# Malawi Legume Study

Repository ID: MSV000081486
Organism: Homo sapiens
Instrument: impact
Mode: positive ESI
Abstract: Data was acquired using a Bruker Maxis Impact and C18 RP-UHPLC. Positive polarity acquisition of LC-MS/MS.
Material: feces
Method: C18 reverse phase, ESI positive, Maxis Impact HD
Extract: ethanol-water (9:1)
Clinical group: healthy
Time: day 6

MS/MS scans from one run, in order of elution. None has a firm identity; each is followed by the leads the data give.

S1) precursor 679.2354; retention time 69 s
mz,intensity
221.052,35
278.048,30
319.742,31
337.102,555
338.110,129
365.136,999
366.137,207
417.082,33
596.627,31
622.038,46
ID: Candidate ion formulas, none certain: C29H44O16P+, score 0.12. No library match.

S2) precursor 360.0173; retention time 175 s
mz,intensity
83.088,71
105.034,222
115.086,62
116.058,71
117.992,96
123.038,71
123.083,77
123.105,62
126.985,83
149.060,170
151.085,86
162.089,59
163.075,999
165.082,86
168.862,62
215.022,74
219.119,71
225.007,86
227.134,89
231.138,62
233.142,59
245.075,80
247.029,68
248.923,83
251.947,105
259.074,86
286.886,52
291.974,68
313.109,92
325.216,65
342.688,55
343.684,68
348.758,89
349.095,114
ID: Small ions: 115.086 C5H11N2O+. Candidate ion formulas, none certain: C10H11N5O6PS+, score 0.13. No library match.

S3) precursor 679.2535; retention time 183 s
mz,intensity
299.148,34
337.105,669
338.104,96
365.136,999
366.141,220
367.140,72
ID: Candidate ion formulas, none certain: C26H44N2NaO17+, score 0.10. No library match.

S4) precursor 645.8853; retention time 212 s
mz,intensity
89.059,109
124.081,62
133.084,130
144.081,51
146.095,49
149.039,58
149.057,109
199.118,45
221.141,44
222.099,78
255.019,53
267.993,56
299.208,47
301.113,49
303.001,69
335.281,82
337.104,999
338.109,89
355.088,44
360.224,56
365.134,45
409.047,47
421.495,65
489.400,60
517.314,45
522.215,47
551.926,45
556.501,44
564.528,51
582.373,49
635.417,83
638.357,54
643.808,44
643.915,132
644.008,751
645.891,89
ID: Small ions: 144.081 C10H10N+, 89.059 C4H9O2+. No formula scored well. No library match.

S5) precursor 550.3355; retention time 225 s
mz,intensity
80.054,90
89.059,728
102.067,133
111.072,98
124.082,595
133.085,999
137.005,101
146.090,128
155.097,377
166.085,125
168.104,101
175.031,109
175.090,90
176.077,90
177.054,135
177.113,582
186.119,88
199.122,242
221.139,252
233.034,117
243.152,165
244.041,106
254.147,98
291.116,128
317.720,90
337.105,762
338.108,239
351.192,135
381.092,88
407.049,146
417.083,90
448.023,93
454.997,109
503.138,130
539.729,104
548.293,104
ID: Small ions: 89.059 C4H9O2+. Commonly read as 89.059 (polyethylene glycol unit), though other structures fit. No formula scored well. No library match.

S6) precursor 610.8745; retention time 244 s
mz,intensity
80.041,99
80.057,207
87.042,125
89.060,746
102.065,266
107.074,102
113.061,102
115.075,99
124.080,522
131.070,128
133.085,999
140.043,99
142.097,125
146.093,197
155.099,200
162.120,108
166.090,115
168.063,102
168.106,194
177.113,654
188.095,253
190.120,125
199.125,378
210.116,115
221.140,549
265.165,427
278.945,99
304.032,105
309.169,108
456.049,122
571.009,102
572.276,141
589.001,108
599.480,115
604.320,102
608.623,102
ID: Small ions: 113.061 C6H9O2+, 102.065 C3H8N3O+, 89.060 C4H9O2+. Commonly read as 89.060 (polyethylene glycol unit), though other structures fit. No formula scored well. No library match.

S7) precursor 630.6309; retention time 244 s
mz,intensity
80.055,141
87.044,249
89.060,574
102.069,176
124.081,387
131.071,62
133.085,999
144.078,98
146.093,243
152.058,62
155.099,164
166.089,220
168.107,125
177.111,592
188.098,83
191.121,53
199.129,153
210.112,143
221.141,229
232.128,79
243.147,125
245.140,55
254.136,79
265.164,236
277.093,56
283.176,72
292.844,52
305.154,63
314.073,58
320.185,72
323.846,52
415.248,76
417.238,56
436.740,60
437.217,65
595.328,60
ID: Small ions: 89.060 C4H9O2+, 87.044 C4H7O2+. Commonly read as 89.060 (polyethylene glycol unit), though other structures fit. No formula scored well. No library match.

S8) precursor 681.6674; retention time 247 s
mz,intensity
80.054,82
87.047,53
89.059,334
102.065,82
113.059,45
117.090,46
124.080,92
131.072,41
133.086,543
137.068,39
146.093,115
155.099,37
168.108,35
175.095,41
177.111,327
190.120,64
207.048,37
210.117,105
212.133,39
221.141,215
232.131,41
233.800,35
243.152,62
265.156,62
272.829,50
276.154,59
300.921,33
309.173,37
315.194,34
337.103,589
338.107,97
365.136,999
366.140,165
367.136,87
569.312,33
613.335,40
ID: Small ions: 102.065 C3H8N3O+, 89.059 C4H9O2+. Commonly read as 89.059 (polyethylene glycol unit), though other structures fit. No formula scored well. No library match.

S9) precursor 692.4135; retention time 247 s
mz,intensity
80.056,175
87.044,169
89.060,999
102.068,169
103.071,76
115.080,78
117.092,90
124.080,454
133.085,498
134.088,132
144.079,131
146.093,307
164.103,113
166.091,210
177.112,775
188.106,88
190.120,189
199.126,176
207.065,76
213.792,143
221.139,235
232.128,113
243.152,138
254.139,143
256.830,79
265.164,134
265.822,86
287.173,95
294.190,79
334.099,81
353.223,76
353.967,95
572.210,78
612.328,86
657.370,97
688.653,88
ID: Small ions: 89.060 C4H9O2+, 87.044 C4H7O2+. Commonly read as 89.060 (polyethylene glycol unit), though other structures fit. No formula scored well. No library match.

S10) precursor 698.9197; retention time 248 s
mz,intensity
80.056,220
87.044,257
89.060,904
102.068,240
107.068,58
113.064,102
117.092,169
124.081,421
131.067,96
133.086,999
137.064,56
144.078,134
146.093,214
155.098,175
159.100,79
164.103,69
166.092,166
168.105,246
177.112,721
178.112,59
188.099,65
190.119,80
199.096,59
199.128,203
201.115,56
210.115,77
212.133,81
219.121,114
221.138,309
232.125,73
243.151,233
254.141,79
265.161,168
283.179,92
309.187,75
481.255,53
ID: Small ions: 89.060 C4H9O2+, 87.044 C4H7O2+. Commonly read as 89.060 (polyethylene glycol unit), though other structures fit. No formula scored well. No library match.

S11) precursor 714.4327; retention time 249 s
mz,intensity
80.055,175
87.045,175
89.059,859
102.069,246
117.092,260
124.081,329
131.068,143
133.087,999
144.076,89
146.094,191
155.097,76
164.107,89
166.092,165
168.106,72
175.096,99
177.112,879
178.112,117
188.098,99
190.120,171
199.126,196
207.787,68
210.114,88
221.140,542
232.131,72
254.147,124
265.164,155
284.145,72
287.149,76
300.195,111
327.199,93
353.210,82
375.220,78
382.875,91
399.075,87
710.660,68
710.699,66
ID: Small ions: 144.076 C5H10N3O2+, 89.059 C4H9O2+, 87.045 C4H7O2+. Commonly read as 89.059 (polyethylene glycol unit), though other structures fit. No formula scored well. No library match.

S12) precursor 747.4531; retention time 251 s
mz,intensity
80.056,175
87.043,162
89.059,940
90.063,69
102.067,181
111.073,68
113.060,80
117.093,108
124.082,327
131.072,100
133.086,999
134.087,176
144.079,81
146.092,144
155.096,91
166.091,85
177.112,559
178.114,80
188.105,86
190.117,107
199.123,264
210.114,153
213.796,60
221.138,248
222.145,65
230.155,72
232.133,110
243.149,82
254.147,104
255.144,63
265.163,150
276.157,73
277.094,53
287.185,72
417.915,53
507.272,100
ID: Small ions: 89.059 C4H9O2+, 87.043 C4H7O2+. Commonly read as 89.059 (polyethylene glycol unit), though other structures fit. No formula scored well. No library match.

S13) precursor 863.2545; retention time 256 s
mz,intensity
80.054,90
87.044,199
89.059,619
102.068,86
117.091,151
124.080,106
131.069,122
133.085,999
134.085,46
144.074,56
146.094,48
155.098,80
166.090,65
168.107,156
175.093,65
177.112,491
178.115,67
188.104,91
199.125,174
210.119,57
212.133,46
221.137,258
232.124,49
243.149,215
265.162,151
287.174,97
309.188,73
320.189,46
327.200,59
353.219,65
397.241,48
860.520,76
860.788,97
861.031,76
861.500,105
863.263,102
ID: Small ions: 89.059 C4H9O2+, 87.044 C4H7O2+. Commonly read as 89.059 (polyethylene glycol unit), though other structures fit. No formula scored well. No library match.

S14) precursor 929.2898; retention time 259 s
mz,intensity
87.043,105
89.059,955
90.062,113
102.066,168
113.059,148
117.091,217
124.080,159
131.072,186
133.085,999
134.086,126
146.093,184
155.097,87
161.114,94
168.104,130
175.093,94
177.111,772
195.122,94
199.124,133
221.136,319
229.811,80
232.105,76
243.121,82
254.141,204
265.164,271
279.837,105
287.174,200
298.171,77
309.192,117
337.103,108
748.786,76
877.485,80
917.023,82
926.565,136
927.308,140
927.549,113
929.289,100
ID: Small ions: 89.059 C4H9O2+, 87.043 C4H7O2+. Commonly read as 89.059 (polyethylene glycol unit), though other structures fit. No formula scored well. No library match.

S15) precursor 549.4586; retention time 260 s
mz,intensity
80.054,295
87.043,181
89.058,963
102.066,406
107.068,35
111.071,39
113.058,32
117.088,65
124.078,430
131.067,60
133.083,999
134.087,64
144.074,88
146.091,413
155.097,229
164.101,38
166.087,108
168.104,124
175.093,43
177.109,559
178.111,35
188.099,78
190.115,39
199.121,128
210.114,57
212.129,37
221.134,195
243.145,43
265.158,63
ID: Small ions: 146.091 C5H12N3O2+, 87.043 C4H7O2+. No formula scored well. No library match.
